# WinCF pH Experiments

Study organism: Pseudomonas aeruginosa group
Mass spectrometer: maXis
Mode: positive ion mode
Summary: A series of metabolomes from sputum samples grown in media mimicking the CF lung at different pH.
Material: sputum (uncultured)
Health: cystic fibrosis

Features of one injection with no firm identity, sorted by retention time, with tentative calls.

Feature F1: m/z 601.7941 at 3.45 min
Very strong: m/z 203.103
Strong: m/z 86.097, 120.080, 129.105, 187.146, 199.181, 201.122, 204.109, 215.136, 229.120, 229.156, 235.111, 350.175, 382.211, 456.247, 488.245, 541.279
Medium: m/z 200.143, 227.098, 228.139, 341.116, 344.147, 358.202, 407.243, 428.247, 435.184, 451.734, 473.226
Fragments with one fitting formula: 120.080 C8H10N+, 86.097 C5H12N+.

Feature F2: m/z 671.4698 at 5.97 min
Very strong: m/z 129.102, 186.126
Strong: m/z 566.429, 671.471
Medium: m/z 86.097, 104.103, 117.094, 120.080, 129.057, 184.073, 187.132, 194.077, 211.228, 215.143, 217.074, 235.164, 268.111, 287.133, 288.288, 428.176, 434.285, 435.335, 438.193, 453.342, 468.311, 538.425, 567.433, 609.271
Fragments with one fitting formula: 120.080 C8H10N+, 86.097 C5H12N+.

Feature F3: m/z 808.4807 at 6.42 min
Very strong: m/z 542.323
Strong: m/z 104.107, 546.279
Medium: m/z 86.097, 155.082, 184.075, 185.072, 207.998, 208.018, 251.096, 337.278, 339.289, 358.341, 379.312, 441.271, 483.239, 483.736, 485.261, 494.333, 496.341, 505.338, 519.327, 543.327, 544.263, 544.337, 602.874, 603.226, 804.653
Fragments with one fitting formula: 104.107 C5H14NO+, 86.097 C5H12N+.

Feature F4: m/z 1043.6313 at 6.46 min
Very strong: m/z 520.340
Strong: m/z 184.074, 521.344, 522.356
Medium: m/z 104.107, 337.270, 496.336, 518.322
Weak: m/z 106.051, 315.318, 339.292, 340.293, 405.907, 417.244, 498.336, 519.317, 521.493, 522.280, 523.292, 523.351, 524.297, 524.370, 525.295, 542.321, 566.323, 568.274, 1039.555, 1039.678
Fragments with one fitting formula: 106.051 C3H8NO3+, 104.107 C5H14NO+.

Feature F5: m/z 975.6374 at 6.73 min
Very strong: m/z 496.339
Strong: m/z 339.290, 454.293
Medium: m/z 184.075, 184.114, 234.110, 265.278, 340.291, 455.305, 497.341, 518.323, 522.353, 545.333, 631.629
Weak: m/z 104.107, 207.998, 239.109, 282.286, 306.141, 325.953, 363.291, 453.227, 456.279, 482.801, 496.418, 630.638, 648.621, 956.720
Fragments with one fitting formula: 104.107 C5H14NO+.

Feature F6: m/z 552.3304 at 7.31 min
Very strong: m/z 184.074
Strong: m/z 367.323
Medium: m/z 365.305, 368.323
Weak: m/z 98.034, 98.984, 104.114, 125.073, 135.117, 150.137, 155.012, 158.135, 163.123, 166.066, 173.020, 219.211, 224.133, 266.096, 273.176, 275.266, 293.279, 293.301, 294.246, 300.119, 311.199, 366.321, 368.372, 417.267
Ion formula probably C26H51NO9P+. (p = 0.60).
Peak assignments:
m/z 98.984 H4O4P+
m/z 135.117 C10H15+
m/z 166.066 C12H8N+
m/z 173.020 C3H10O6P+
m/z 219.211 C16H27+
m/z 300.119 C10H23NO7P+
m/z 311.199 C14H32O5P+
m/z 365.305 C23H41O3+ (loss of C3H10NO6P)

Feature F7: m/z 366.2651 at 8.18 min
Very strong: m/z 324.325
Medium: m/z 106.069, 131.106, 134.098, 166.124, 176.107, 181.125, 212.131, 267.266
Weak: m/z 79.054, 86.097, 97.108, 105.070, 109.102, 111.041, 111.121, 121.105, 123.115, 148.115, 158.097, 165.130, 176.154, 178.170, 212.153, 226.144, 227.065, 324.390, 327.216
Ion formula probably C21H36NO4+. Much of the strong signal is not assigned to this ion.

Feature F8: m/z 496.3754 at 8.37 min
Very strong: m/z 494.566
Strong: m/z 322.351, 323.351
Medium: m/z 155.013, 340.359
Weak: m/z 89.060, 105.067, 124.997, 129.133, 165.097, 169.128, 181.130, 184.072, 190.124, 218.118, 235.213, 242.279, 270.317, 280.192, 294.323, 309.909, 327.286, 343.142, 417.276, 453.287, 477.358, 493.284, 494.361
Ion formula probably C25H55NO6P+.

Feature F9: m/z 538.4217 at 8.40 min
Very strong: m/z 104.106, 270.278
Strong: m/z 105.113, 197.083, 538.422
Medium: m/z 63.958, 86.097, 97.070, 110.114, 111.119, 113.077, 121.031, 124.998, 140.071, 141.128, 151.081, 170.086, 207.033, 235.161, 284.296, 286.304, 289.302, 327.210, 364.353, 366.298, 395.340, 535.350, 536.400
Fragments with one fitting formula: 141.128 C9H17O+, 140.071 C7H10NO2+, 105.113 C3H13N4+, 104.106 C5H14NO+, 86.097 C5H12N+.

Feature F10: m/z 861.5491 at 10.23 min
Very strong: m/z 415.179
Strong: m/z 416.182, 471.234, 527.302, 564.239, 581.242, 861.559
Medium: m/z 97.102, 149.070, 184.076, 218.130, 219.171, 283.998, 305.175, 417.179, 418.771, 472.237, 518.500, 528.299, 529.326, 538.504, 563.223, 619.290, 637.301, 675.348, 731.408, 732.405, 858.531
Fragments with one fitting formula: 97.102 C7H13+.

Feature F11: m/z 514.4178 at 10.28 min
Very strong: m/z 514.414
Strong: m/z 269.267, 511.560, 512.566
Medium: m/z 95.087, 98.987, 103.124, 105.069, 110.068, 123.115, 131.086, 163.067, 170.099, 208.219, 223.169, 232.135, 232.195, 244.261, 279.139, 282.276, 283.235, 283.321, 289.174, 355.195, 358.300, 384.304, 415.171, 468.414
Precursor loses CH2O2 to 468.414. Fragments with one fitting formula: 131.086 C10H11+, 103.124 C5H15N2+.

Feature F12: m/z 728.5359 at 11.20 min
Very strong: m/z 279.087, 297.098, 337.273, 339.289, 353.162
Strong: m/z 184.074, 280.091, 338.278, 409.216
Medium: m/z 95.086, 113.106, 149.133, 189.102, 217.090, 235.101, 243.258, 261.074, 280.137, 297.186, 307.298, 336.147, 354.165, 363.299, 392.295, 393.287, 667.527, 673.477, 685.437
Fragments with one fitting formula: 149.133 C11H17+, 113.106 C6H13N2+, 95.086 C7H11+.

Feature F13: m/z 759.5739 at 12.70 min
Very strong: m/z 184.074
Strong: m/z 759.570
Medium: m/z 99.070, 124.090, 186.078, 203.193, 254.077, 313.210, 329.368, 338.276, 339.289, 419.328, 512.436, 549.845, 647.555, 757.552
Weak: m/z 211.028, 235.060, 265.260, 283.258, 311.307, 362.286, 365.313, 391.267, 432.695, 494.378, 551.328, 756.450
Ion formula probably C42H81NO8P+. What was isolated is the M+1 isotope of that ion. (p = 0.51)
